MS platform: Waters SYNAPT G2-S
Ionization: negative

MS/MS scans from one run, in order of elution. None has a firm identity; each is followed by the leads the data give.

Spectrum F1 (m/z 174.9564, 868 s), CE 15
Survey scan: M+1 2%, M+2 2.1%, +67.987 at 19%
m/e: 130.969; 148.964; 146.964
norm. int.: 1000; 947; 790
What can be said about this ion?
Reads as inorganic or metal-containing ion. This scan alone may not settle the call.

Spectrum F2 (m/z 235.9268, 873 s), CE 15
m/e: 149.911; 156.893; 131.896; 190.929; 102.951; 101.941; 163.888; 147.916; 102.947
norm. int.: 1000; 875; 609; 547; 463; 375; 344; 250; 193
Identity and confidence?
Reads as inorganic or metal-containing ion. This scan alone may not settle the call.

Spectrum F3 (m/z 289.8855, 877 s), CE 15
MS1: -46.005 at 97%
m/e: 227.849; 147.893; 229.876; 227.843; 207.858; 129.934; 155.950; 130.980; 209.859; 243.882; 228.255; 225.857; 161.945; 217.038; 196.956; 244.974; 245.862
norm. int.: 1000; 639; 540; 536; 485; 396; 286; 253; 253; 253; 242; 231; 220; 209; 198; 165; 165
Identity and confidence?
Reads as inorganic or metal-containing ion. This scan alone may not settle the call.

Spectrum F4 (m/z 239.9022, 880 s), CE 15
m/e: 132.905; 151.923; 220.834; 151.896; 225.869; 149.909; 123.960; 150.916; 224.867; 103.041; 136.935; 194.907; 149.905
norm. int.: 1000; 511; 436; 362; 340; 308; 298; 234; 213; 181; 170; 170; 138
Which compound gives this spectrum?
Reads as inorganic or metal-containing ion. This scan alone may not settle the call.

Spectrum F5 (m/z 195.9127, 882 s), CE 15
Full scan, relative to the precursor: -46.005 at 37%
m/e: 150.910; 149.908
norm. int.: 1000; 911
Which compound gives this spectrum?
Reads as inorganic or metal-containing ion. This scan alone may not settle the call.

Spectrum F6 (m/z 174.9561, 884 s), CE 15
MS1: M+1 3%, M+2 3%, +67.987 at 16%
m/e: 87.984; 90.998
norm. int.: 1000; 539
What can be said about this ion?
Reads as inorganic or metal-containing ion. This scan alone may not settle the call.

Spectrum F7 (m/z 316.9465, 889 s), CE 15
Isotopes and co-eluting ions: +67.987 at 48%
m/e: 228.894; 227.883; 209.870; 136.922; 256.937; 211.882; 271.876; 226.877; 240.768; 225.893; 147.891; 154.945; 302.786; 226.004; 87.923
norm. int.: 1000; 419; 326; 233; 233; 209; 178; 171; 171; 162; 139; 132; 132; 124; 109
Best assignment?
Reads as inorganic or metal-containing ion. This scan alone may not settle the call.

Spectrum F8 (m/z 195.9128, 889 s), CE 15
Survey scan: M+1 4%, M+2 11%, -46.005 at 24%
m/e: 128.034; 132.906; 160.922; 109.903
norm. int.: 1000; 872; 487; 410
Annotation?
Ion formula probably C5HCl3NO-. This scan alone may not settle the call. Some main peaks are unassigned, so the spectrum may be mixed.
